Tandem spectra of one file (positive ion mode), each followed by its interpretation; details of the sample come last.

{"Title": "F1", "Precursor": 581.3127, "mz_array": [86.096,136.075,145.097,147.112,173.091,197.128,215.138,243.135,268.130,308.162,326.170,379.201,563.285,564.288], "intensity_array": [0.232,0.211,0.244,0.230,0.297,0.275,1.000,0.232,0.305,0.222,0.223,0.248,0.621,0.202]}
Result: Small ions: 173.091 C7H13N2O3+, 147.112 C6H15N2O2+, 86.096 C5H12N+. Often a marker: 86.096 (leucine or isoleucine immonium); isomers are possible. tR 3.2 min.

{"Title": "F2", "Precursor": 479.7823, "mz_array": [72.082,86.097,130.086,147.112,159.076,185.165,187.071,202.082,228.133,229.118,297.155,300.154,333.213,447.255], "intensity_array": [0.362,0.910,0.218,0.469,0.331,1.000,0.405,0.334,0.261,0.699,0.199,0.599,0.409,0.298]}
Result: Small ions: 159.076 C6H11N2O3+, 147.112 C6H15N2O2+, 130.086 C6H12NO2+, 86.097 C5H12N+. tR 3.1 min.

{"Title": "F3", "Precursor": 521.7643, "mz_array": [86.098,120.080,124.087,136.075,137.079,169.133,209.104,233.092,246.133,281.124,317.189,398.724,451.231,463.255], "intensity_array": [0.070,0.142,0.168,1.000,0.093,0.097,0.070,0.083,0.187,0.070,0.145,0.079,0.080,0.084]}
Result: Small ions: 136.075 C8H10NO+. Often a marker: 136.075 (tyrosine immonium); isomers are possible. tR 3.1 min.

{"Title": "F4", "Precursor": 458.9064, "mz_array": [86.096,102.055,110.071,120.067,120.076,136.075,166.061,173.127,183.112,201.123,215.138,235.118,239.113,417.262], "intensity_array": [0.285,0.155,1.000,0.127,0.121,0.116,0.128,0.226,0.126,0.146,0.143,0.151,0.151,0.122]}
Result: Small ions: 136.075 C8H10NO+, 102.055 C4H8NO2+, 86.096 C5H12N+. Often a marker: 86.096 (leucine or isoleucine immonium); isomers are possible. tR 2.9 min.

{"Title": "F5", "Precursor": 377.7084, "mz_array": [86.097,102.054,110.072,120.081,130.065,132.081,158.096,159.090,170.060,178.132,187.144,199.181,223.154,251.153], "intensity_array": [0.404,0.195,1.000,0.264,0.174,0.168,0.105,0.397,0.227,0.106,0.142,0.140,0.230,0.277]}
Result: Small ions: 158.096 C11H12N+, 132.081 C9H10N+, 130.065 C9H8N+, 102.054 C4H8NO2+, 86.097 C5H12N+. Often a marker: 130.065 (indole methylene), 86.097 (leucine or isoleucine immonium); isomers are possible. tR 3.2 min.

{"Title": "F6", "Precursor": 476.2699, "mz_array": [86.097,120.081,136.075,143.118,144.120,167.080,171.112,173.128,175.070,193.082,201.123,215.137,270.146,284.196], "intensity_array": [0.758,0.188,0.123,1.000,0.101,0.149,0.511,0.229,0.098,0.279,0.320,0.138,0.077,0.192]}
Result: Small ions: 143.118 C7H15N2O+. tR 2.9 min.

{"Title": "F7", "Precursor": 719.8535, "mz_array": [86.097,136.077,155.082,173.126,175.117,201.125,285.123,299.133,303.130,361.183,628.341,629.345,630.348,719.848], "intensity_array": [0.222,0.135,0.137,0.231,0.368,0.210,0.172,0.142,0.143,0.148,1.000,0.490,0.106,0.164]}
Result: Small ions: 155.082 C7H11N2O2+, 86.097 C5H12N+. Often a marker: 86.097 (leucine or isoleucine immonium); isomers are possible. tR 3.2 min.

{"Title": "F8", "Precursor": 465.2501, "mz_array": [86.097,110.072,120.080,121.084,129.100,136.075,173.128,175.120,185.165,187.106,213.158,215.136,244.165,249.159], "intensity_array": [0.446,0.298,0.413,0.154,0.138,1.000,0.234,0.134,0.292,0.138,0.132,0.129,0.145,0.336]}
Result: No annotation. tR 3.1 min.

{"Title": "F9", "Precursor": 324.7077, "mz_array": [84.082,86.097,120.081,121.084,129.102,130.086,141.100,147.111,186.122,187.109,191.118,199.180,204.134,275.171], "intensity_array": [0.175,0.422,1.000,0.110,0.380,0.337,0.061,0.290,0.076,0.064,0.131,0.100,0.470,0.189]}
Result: Small ions: 86.097 C5H12N+. Often a marker: 86.097 (leucine or isoleucine immonium); isomers are possible. tR 3.0 min.

{"Title": "F10", "Precursor": 394.2322, "mz_array": [86.097,110.071,120.081,129.103,130.086,136.075,137.079,147.111,159.077,201.124,229.117,249.159,262.140,300.157], "intensity_array": [0.429,0.097,0.234,0.086,0.106,1.000,0.098,0.122,0.117,0.149,0.194,0.145,0.205,0.084], "ann": ["C5H12N+","C5H8N3+","","C6H13N2O+","C6H12NO2+","C8H10NO+","","","","C9H17N2O3+","C10H17N2O4+","C14H21N2O2+","C10H20N3O5+",""]}
Result: C20H32N3O5+; most likely C20H31N3O5 as [M+H]+. No structure assigned. This scan alone may not settle the call. Confidence 0.82. tR 3.1 min.
Chance of each structure for C20H31N3O5 [M+H]+: Tyr-Val-Leu, CC(C)CC(NC(=O)C(NC(=O)C(N)Cc1ccc(O)cc1)C(C)C)C(=O)O: 9% | Tyr-Val-Ile, CCC(C)C(NC(=O)C(NC(=O)C(N)Cc1ccc(O)cc1)C(C)C)C(=O)O: 5% | Tyr-Leu-Val, CC(C)CC(NC(=O)C(N)Cc1ccc(O)cc1)C(=O)NC(C(=O)O)C(C)C: 3% | not listed: 83%

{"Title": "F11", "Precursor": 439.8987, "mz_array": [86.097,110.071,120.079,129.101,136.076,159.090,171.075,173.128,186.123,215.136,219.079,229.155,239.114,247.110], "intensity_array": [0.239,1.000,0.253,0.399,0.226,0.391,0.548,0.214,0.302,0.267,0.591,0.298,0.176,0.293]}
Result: Small ions: 136.076 C8H10NO+, 86.097 C5H12N+. Often a marker: 136.076 (tyrosine immonium), 86.097 (leucine or isoleucine immonium); isomers are possible. tR 2.9 min.

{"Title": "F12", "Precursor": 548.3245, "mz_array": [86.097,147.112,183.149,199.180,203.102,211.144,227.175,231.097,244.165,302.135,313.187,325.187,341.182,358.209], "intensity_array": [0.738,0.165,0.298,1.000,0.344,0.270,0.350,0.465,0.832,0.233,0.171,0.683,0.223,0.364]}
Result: Tentative composition C27H50NO8S+. The call may need more than this one scan. Much of the strong signal is not assigned to this ion. tR 3.2 min.

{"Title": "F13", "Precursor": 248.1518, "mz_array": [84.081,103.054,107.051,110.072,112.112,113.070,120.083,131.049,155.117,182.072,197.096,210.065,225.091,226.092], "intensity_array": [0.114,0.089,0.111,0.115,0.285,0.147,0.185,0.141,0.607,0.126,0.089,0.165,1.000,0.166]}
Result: Small ions: 113.070 C5H9N2O+, 112.112 C7H14N+. tR 2.8 min.

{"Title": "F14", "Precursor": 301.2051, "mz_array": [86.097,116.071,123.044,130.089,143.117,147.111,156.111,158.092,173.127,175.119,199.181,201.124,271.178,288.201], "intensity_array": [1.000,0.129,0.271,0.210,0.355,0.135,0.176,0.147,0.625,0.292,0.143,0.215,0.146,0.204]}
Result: Small ions: 86.097 C5H12N+. Often a marker: 86.097 (leucine or isoleucine immonium); isomers are possible. tR 3.1 min.

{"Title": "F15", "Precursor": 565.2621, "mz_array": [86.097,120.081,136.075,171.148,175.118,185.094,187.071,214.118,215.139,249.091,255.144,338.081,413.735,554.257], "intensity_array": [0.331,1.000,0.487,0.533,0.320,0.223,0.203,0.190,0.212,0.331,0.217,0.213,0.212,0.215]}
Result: No confident match or formula. tR 3.0 min.

{"Title": "F16", "Precursor": 302.2073, "mz_array": [81.070,86.097,87.099,102.092,110.072,123.117,129.104,130.084,132.102,136.075,143.117,145.051,165.020,202.107], "intensity_array": [0.050,0.784,0.078,0.094,0.098,0.060,0.063,0.066,0.103,0.048,1.000,0.069,0.061,0.138], "ann": ["C6H9+","C5H12N+","","C5H12NO+","C5H8N3+","C9H15+","","","C6H14NO2+","C8H10NO+","C7H15N2O+","","","C9H16NO4+"]}
Result: C14H28N3O4+; most likely C14H27N3O4 as [M+H]+. No structure assigned. This scan alone may not settle the call. Confidence 0.92. tR 3.0 min.

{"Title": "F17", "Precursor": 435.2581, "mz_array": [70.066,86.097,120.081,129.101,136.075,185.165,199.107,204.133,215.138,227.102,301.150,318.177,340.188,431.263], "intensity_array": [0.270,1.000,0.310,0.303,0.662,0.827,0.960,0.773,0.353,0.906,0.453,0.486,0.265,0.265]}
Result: Small ions: 136.075 C8H10NO+, 86.097 C5H12N+. Often a marker: 136.075 (tyrosine immonium), 86.097 (leucine or isoleucine immonium); isomers are possible. tR 2.9 min.

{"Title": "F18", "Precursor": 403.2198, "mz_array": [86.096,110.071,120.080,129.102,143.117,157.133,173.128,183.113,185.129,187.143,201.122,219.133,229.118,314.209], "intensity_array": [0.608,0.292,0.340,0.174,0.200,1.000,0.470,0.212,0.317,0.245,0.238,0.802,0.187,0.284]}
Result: Small ions: 110.071 C5H8N3+, 86.096 C5H12N+. Often a marker: 110.071 (histidine immonium), 86.096 (leucine or isoleucine immonium); isomers are possible. tR 2.8 min.

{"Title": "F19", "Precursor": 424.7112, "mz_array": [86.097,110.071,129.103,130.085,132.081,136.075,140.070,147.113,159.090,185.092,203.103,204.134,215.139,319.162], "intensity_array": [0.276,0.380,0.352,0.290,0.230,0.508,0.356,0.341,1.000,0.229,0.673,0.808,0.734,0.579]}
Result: Small ions: 140.070 C7H10NO2+, 136.075 C8H10NO+, 129.103 C6H13N2O+, 110.071 C5H8N3+, 86.097 C5H12N+. Often a marker: 136.075 (tyrosine immonium), 110.071 (histidine immonium), 86.097 (leucine or isoleucine immonium); isomers are possible. tR 2.9 min.

{"Title": "F20", "Precursor": 541.2800, "mz_array": [86.096,129.103,136.075,142.122,187.144,188.148,203.066,215.137,251.101,257.161,258.148,278.113,393.138,480.171], "intensity_array": [0.101,0.124,0.390,0.088,1.000,0.120,0.085,0.137,0.083,0.116,0.105,0.188,0.076,0.100], "ann": ["C5H12N+","C6H13N2O+","C8H10NO+","C8H16NO+","C9H19N2O2+","","","","","C11H21N4O3+","C16H20NO2+","C13H16N3O4+","C20H25O6S+",""]}
Result: Tentative composition C24H41N6O6S+. This ion alone may not settle the call. Confidence 0.64. tR 2.8 min.

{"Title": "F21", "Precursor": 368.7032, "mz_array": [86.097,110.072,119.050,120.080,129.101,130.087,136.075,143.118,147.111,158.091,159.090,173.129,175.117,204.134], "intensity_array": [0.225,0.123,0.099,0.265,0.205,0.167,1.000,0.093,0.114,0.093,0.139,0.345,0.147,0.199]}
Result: Small ions: 143.118 C7H15N2O+, 86.097 C5H12N+. Often a marker: 86.097 (leucine or isoleucine immonium); isomers are possible. tR 2.9 min.

{"Title": "F22", "Precursor": 316.2229, "mz_array": [86.097,103.055,110.071,120.081,130.062,132.098,144.077,146.058,157.134,158.134,159.094,185.126,188.070,310.020], "intensity_array": [1.000,0.057,0.078,0.194,0.075,0.055,0.052,0.123,0.694,0.065,0.068,0.069,0.232,0.052], "ann": ["C5H12N+","","C5H8N3+","","","","C5H10N3O2+","","C8H17N2O+","","","","",""]}
Result: C15H30N3O4+; most likely C15H29N3O4 as [M+H]+. No structure assigned. This scan alone may not settle the call. Confidence 0.93. tR 3.0 min.
Chance of each structure for C15H29N3O4 [M+H]+: Leu-Ala-Leu, CC(C)CC(N)C(=O)NC(C)C(=O)NC(CC(C)C)C(=O)O: 12% | not listed: 88%

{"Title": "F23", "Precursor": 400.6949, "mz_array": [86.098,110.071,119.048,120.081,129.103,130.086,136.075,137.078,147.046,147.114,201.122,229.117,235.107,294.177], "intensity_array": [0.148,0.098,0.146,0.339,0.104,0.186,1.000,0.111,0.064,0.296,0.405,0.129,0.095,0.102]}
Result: Small ions: 110.071 C5H8N3+. tR 3.2 min.

{"Title": "F24", "Precursor": 530.3300, "mz_array": [86.097,120.080,171.111,175.118,187.145,199.108,215.138,225.123,228.134,229.155,271.178,300.155,429.273,530.329], "intensity_array": [0.239,0.124,0.160,0.210,0.102,0.121,0.160,0.132,0.142,0.331,0.180,0.098,0.107,1.000], "ann": ["C5H12N+","","","C6H15N4O2+","C9H19N2O2+","C9H15N2O3+","","C11H17N2O3+","C10H18N3O3+","C11H21N2O3+","","C13H22N3O5+","","C23H44N7O7+ (precursor)"]}
Result: Tentative composition C23H44N7O7+. This scan alone may not settle the call. Confidence 0.71. tR 3.1 min.

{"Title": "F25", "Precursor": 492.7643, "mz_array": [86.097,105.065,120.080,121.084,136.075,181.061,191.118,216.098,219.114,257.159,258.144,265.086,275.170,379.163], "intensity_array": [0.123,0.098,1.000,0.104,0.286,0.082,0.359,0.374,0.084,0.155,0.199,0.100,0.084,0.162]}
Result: Small ions: 136.075 C8H10NO+, 105.065 C3H9N2O2+, 86.097 C5H12N+. Often a marker: 136.075 (tyrosine immonium); isomers are possible. tR 3.0 min.

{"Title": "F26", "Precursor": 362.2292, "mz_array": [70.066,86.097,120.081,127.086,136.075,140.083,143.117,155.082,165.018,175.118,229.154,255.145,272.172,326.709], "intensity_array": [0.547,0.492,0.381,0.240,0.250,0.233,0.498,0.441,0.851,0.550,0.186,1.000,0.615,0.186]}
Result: Small ions: 136.075 C8H10NO+, 86.097 C5H12N+. Often a marker: 136.075 (tyrosine immonium), 86.097 (leucine or isoleucine immonium); isomers are possible. tR 2.9 min.

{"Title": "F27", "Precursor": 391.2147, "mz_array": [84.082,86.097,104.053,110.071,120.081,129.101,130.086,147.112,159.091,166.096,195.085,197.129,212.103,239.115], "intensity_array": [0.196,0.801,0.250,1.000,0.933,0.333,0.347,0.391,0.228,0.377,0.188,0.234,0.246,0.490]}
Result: Small ions: 159.091 C10H11N2+, 147.112 C6H15N2O2+, 130.086 C6H12NO2+. Often a marker: 159.091 (tryptophan immonium); isomers are possible. tR 2.8 min.

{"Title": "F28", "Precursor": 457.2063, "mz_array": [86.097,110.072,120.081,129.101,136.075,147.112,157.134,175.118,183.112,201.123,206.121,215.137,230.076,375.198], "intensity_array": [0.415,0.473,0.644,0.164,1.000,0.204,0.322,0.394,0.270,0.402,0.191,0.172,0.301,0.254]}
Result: Small ions: 157.134 C8H17N2O+, 136.075 C8H10NO+, 86.097 C5H12N+. Often a marker: 136.075 (tyrosine immonium), 86.097 (leucine or isoleucine immonium); isomers are possible. tR 2.9 min.

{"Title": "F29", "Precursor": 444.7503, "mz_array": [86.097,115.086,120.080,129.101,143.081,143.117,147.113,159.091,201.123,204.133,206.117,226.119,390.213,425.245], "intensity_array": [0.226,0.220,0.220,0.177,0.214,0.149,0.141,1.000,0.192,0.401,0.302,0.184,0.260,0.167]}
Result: Small ions: 159.091 C10H11N2+, 147.113 C6H15N2O2+, 143.081 C6H11N2O2+, 115.086 C5H11N2O+, 86.097 C5H12N+. Often a marker: 159.091 (tryptophan immonium), 86.097 (leucine or isoleucine immonium); isomers are possible. tR 3.2 min.

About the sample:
Species: Mus musculus
Acquired on: impact
This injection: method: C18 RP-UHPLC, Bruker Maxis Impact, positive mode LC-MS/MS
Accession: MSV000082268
